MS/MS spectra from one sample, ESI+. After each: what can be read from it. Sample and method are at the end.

add_spectrum(id=1, precursor_mz=452.1912, Mz=[84.0798, 85.0258, 86.0950, 101.0226, 103.0516, 112.0731, 113.0216, 128.1051, 131.0490, 141.0155, 149.0585, 154.1200, 276.1590, 277.1607, 278.1731, 279.1784, 452.1888], ab=[2, 2, 14, 2, 1, 8, 2, 3, 4, 2, 13, 3, 100, 23, 19, 2, 1], assignment=["", "", "C5H12N+", "", "", "C6H10NO+", "", "", "", "", "C9H9O2+", "", "C16H22NO3+", "", "C16H24NO3+", "", "C22H30NO9+ (precursor)"])
ID: Likely formula C22H29NO9 ([M+H]+, ion C22H30NO9+). Class: Organooxygen compounds. tR 3.8 min.

add_spectrum(id=2, precursor_mz=466.2072, Mz=[112.0731, 137.0587, 143.0527, 152.1051, 171.0425, 203.0687, 204.0721, 288.1586, 289.1618, 290.1629, 302.1321, 464.1935], ab=[3, 15, 2, 5, 4, 93, 13, 100, 21, 4, 3, 2], assignment=["", "C8H9O2+", "", "C9H14NO+", "C11H7O2+", "C12H11O3+", "", "C17H22NO3+", "", "", "", ""])
ID: Likely formula C23H31NO9 ([M+H]+, ion C23H32NO9+). A better scan would help confirm this. tR 3.9 min.
Candidates for C23H31NO9 [M+H]+, with the chance of each: 0.15 COc1cc(CCC=CC(=O)N2CCCCC2)ccc1OC1OC(C(=O)O)C(O)C(O)C1O (in silico) | 0.85 something else

add_spectrum(id=3, precursor_mz=300.2174, Mz=[69.0693, 85.0275, 86.0313, 111.1142, 139.1110, 144.1005, 171.0612, 241.1446, 300.2152], ab=[5, 100, 5, 7, 17, 10, 4, 9, 16], assignment=["C5H9+", "C4H5O2+", "", "C8H15+", "C9H15O+", "C7H14NO2+", "", "", "C16H30NO4+ (precursor)"])
ID: Ion formula C16H30NO4+; adduct and structure open. tR 3.9 min.

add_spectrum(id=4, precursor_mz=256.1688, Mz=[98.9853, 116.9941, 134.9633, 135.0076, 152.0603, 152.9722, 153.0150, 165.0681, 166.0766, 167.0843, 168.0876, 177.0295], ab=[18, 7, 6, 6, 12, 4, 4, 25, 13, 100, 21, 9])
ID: Ranked ion formulas (unconfirmed): C17H22NO+ (score 0.24, explains 37%). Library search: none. tR 4.1 min.

add_spectrum(id=5, precursor_mz=358.2585, Mz=[67.0530, 81.0695, 85.0261, 95.0839, 96.0872, 121.0634, 129.0771, 137.1315, 138.1345, 144.1004, 145.0508, 155.1425, 156.1463, 299.1882, 358.2596], ab=[9, 37, 12, 100, 5, 4, 5, 72, 7, 22, 4, 45, 6, 7, 84], assignment=["C5H7+", "C6H9+", "C4H5O2+", "C7H11+", "", "C8H9O+", "", "C10H17+", "", "C7H14NO2+", "", "C10H19O+", "", "", ""])
ID: Likely formula C19H35NO5 ([M+H]+, ion C19H36NO5+). tR 4.6 min.

add_spectrum(id=6, precursor_mz=559.1310, Mz=[123.0411, 181.0843, 193.0750, 225.0457, 559.1332], ab=[4, 6, 4, 4, 100], assignment=["", "C10H13O3+", "", "", ""])
ID: Ion formula probably C25H27N4O7S2+. A better scan would help confirm this. tR 8.3 min.

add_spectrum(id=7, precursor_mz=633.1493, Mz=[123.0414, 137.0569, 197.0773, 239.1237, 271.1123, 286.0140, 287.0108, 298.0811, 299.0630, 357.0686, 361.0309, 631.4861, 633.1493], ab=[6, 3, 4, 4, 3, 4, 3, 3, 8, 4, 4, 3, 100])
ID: Likely siloxane background ion. A better scan would help confirm this. tR 8.8 min.

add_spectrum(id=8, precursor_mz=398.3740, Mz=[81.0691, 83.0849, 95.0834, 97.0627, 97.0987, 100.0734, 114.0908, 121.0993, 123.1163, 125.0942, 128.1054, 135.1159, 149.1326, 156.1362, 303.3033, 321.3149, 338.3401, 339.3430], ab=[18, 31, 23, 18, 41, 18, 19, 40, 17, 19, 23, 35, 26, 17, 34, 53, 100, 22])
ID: Small ions: 149.1326 C11H17+, 123.1163 C9H15+, 97.0987 C7H13+, 83.0849 C6H11+. Ranked ion formulas (unconfirmed): C23H48N3O2+ (score 0.09, explains 100%). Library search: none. tR 9.2 min.

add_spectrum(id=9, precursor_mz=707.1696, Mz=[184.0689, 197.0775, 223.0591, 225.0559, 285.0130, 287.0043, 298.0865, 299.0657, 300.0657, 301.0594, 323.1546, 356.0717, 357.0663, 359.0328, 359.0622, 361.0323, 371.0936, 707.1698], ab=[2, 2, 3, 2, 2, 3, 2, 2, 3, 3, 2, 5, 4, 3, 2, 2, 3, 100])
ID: Likely siloxane background ion. A better scan would help confirm this. tR 9.3 min.

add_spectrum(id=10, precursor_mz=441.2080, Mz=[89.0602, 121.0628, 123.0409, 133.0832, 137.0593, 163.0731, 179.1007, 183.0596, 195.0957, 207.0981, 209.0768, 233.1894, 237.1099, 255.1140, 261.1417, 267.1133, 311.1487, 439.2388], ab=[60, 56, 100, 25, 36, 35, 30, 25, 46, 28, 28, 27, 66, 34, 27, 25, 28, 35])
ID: Losses from the precursor: C6H12O6 to 261.1417. Small ions: 89.0602 C4H9O2+. No confident formula. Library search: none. tR 10.6 min.

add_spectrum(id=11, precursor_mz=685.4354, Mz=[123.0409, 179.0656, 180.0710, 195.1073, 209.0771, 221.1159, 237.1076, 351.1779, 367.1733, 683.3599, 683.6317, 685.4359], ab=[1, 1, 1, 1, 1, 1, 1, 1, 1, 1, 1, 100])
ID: Ion formula probably C42H63NaO4P+. Another ion of the same compound would help confirm this. tR 10.9 min.

add_spectrum(id=12, precursor_mz=680.4804, Mz=[137.0561, 209.0747, 383.1436, 439.2020, 440.2061, 495.2649, 496.2648, 497.2685, 551.3281, 552.3333, 553.3349, 607.3904, 608.3931, 609.3960, 663.4542, 664.4589, 665.4599, 677.4456], ab=[3, 2, 5, 21, 5, 98, 30, 3, 100, 35, 7, 85, 36, 6, 50, 27, 5, 2], assignment=["", "", "", "C26H32O4P+", "", "C30H40O4P+", "", "", "C34H48O4P+", "", "", "C38H56O4P+ (C4H11N lost)", "", "", "C42H64O4P+ (NH3 lost)", "", "", ""])
ID: [M+NH4]+ of C42H63O4P, probably Tris(2,4-di-tert-butylphenyl)phosphate, CC(C)(C)c1ccc(OP(=O)(Oc2ccc(C(C)(C)C)cc2C(C)(C)C)Oc2ccc(C(C)(C)C)cc2C(C)(C)C)c(C(C)(C)C)c1. tR 10.9 min.
Candidates for C42H63O4P [M+NH4]+, with the chance of each: 0.80 Tris(2,4-di-tert-butylphenyl)phosphate, CC(C)(C)c1ccc(OP(=O)(Oc2ccc(C(C)(C)C)cc2C(C)(C)C)Oc2ccc(C(C)(C)C)cc2C(C)(C)C)c(C(C)(C)C)c1 | 0.20 something else

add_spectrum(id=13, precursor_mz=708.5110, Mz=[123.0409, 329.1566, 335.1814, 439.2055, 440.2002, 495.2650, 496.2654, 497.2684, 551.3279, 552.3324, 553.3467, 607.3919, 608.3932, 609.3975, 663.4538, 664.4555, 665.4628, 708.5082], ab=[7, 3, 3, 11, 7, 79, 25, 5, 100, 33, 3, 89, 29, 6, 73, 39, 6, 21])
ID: Losses from the precursor: C2H7N to 663.4538. Ranked ion formulas (unconfirmed): C37H75NO9P+ (score 0.17, explains 100%). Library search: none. tR 10.9 min.

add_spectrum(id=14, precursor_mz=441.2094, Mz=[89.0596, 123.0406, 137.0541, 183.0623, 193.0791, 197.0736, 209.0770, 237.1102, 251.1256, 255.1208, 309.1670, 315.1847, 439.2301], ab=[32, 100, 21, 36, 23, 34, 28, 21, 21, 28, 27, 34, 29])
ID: Losses from the precursor: C5H8O4 to 309.1670. Small ions: 89.0596 C4H9O2+. No confident formula. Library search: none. tR 11.1 min.

add_spectrum(id=15, precursor_mz=441.2088, Mz=[89.0568, 123.0390, 137.0572, 165.0898, 181.0846, 193.0815, 195.0975, 197.0757, 209.0791, 223.0972, 237.1072, 251.1264, 439.2248], ab=[45, 100, 31, 38, 38, 30, 43, 48, 33, 35, 63, 33, 34], assignment=["", "C2H7N2O4+", "", "C10H13O2+", "C10H13O3+", "C6H13N2O5+", "", "", "", "", "C13H17O4+", "", ""])
ID: Ion formula probably C23H29N4O5+. A better scan would help confirm this. tR 11.6 min.

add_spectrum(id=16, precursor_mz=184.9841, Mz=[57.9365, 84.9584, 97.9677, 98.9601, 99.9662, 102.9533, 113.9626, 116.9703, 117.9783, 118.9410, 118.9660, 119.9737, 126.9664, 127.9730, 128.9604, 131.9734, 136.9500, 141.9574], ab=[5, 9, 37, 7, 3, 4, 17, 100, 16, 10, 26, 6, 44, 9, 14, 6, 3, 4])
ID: Likely inorganic or metal-containing ion. tR 12.2 min.

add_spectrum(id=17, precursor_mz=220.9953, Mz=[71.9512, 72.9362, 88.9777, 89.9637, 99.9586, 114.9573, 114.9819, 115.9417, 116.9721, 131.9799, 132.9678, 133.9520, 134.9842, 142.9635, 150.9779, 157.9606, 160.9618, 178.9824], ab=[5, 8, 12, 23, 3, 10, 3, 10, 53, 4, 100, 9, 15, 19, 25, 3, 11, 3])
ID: Likely inorganic or metal-containing ion. tR 12.4 min.

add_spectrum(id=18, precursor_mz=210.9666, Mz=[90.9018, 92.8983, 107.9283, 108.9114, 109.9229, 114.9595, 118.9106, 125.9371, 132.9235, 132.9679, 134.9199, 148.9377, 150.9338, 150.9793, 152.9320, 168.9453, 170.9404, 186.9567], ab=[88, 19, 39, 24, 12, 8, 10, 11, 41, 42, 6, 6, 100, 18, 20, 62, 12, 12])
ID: Likely inorganic or metal-containing ion. tR 12.4 min.

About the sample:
Sample origin: Homo sapiens
Acquired on: maXis
Material: urine
Treatment: shipping simulation
Project: Urine Storage Study 5.16.22
Keywords: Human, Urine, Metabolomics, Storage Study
